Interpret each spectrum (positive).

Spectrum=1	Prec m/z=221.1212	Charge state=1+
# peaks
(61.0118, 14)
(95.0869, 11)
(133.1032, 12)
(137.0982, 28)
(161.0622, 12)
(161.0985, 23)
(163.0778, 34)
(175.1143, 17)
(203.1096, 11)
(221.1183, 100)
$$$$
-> Precursor loses H2O to 203.1096. Retention 6.9 min.

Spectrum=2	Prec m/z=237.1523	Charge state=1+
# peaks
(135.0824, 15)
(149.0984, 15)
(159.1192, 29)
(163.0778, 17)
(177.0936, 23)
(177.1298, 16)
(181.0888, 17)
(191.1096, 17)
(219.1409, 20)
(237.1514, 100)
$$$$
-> Precursor loses H2O to 219.1409, C2H6O to 191.1096, C4H8 to 181.0888. Retention 6.9 min.

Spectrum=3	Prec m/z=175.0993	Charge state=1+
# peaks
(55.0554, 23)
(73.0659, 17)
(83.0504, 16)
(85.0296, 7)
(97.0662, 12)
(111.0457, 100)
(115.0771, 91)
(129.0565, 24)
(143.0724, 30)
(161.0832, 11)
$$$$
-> Precursor loses CH4O to 143.0724, C2H6O to 129.0565, C2H4O2 to 115.0771. Retention 6.9 min.

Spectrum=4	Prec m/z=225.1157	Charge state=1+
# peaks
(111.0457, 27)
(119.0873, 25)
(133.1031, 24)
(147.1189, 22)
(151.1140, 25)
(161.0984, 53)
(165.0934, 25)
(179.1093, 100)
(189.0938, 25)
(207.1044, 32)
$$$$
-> Precursor loses H2O to 207.1044, CH2O2 to 179.1093, C2H4O2 to 165.0934, CH2O2 + H2O to 161.0984. Retention 7.0 min.

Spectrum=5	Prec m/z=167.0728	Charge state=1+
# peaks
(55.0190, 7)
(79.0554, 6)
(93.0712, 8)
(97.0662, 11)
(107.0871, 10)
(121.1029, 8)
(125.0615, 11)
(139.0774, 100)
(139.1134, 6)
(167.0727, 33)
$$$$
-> Precursor loses CO to 139.0774, C2H2O to 125.0615. Retention 7.0 min.

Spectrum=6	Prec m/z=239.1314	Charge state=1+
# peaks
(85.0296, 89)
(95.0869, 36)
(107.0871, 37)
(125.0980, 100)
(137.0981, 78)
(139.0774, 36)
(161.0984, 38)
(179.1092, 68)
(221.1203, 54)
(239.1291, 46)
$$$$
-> Precursor loses H2O to 221.1203, C2H4O2 to 179.1092. Retention 7.0 min.

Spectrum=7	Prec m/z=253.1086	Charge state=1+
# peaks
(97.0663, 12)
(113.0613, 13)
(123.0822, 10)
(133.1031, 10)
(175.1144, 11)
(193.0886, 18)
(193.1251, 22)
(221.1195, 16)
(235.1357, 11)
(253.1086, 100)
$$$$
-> Not annotated. Retention 7.0 min.

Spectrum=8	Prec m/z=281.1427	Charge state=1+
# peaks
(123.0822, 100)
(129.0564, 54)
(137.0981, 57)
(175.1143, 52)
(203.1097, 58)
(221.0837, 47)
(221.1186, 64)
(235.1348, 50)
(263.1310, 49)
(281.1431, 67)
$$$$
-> Precursor loses H2O to 263.1310. Retention 7.0 min.

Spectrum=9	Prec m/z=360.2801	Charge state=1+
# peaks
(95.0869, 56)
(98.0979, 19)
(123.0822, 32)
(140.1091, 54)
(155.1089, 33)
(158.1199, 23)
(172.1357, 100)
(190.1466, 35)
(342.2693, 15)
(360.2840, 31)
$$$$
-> Precursor loses H2O to 342.2693. Retention 7.0 min.

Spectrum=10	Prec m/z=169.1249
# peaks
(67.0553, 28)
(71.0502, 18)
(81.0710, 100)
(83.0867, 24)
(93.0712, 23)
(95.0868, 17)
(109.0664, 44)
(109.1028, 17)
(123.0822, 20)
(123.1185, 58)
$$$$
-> Precursor loses CH2O2 to 123.1185, C2H6O to 123.0822, C2H4O2 to 109.1028. Retention 7.0 min.

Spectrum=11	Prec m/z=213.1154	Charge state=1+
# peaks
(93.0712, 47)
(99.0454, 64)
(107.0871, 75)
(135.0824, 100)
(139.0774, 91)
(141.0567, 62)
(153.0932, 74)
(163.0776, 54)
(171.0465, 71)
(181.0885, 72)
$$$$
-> Precursor loses CH4O to 181.0885, C2H4O2 to 153.0932. Retention 7.1 min.

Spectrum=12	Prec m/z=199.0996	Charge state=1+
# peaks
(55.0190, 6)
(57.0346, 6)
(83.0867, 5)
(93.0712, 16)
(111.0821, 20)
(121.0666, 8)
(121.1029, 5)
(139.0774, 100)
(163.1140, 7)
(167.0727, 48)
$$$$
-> Precursor loses CH4O to 167.0727, C2H4O2 to 139.0774. Retention 7.1 min.

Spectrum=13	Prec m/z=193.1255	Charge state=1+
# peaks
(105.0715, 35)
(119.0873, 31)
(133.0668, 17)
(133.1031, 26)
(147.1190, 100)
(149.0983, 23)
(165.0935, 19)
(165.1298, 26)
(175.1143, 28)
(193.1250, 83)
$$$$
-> Tentative composition C9H21O2S+. The call may need more than this one scan. Retention 7.1 min.

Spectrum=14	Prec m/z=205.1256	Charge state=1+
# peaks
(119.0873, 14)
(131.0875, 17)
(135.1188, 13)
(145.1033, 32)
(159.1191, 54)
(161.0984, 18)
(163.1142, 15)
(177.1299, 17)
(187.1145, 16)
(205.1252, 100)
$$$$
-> Precursor loses H2O to 187.1145, CO to 177.1299, CH2O2 to 159.1191, C2H4O2 to 145.1033. Retention 7.1 min.

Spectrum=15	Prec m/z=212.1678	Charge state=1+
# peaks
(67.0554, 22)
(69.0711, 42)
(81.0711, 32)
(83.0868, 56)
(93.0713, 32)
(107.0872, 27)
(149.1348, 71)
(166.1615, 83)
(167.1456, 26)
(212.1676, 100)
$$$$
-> Precursor loses CH3NO to 167.1456, CH2O2 to 166.1615. Retention 7.2 min.

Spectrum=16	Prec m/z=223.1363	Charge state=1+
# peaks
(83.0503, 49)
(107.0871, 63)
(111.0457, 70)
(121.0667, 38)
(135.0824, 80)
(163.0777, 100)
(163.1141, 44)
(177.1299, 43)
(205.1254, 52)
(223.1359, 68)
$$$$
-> Precursor loses H2O to 205.1254, CH2O2 to 177.1299, C2H4O2 to 163.1141. Retention 7.2 min.

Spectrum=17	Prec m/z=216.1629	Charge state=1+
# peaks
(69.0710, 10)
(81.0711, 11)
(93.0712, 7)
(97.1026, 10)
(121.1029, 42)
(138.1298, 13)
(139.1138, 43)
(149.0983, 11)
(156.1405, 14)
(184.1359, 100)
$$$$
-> Precursor loses CH4O to 184.1359, C2H4O2 to 156.1405. Retention 7.2 min.

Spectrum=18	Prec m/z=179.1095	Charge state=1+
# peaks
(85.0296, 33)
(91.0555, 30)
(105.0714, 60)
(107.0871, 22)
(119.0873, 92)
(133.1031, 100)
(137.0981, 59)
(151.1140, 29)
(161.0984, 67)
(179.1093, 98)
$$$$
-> Precursor loses H2O to 161.0984, C2H2O to 137.0981, CH2O2 to 133.1031, C2H4O2 to 119.0873. Retention 7.2 min.

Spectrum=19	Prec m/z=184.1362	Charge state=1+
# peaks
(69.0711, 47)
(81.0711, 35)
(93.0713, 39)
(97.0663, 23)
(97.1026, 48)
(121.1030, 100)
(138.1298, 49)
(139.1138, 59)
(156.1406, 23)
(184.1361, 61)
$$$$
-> Precursor loses CO to 156.1406, CH3NO to 139.1138, CH2O2 to 138.1298. Retention 7.2 min.

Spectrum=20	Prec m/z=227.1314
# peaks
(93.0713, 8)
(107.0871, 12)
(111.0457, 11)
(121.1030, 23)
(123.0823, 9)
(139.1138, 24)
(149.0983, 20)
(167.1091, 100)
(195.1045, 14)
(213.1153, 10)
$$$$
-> Precursor loses CH4O to 195.1045, C2H4O2 to 167.1091. Retention 7.2 min.

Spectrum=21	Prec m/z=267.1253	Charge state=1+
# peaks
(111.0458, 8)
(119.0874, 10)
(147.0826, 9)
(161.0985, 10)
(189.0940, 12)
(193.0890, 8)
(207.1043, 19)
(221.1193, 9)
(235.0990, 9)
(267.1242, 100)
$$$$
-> Precursor loses CH4O to 235.0990, CH2O2 to 221.1193, C2H4O2 to 207.1043. Retention 7.3 min.

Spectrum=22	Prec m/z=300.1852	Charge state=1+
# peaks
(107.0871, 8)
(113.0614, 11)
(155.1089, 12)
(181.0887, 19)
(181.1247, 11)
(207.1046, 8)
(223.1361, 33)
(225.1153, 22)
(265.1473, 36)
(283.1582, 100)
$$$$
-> Precursor loses NH3 to 283.1582, H2O + NH3 to 265.1473. Retention 7.3 min.

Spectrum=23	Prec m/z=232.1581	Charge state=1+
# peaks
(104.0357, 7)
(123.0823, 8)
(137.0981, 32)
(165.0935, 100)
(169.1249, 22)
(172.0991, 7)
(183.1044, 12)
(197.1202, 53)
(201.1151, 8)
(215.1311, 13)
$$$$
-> Precursor loses NH3 to 215.1311, H2O + NH3 to 197.1202. Retention 7.3 min.

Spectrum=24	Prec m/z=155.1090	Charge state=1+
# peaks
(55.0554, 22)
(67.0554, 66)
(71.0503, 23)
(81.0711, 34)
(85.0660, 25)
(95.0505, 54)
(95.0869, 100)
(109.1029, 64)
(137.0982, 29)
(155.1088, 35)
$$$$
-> Precursor loses H2O to 137.0982, CH2O2 to 109.1029, C2H4O2 to 95.0869. Retention 7.3 min.

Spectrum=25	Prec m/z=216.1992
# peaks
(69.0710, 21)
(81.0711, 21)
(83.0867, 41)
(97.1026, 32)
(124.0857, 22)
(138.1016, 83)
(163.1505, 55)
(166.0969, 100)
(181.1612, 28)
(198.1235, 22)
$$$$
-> Precursor loses H2O + NH3 to 181.1612. Retention 7.4 min.

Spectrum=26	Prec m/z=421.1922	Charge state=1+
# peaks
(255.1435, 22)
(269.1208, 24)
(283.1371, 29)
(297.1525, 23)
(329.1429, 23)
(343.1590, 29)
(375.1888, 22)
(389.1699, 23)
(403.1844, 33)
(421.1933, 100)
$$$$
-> Likely metal adduct ion. (p = 0.62). Retention 7.4 min.

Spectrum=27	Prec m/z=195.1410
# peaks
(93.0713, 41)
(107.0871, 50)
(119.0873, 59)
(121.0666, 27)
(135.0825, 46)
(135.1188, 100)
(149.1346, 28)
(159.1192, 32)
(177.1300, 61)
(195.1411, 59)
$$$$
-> Precursor loses H2O to 177.1300, 2 H2O to 159.1192, CH2O2 to 149.1346, C2H4O2 to 135.1188. Retention 7.4 min.

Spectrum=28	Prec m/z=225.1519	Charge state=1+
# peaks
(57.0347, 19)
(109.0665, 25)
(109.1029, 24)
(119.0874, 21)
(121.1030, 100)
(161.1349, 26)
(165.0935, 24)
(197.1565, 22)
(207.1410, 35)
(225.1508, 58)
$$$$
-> Precursor loses H2O to 207.1410, CO to 197.1565, CH2O2 + H2O to 161.1349. Retention 7.4 min.

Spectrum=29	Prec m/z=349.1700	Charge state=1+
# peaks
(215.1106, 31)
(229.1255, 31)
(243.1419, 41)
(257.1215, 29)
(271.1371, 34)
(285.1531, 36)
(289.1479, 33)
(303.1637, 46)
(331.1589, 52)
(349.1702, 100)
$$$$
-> Likely calcium adduct ion: CaC13H31N3O3S+. (p = 0.57). Retention 7.4 min.

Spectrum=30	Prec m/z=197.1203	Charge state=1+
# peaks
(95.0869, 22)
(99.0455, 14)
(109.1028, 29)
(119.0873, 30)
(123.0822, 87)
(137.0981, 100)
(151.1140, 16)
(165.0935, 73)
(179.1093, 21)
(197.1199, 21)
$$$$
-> Precursor loses H2O to 179.1093, CH4O to 165.0935, CH2O2 to 151.1140, C2H4O2 to 137.0981. Retention 7.4 min.

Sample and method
Source given for the study: environmental samples
This injection: method: laboratory 16; extract: PPL solid-phase extraction; material: marine dissolved organic matter, PPL extract
Dataset: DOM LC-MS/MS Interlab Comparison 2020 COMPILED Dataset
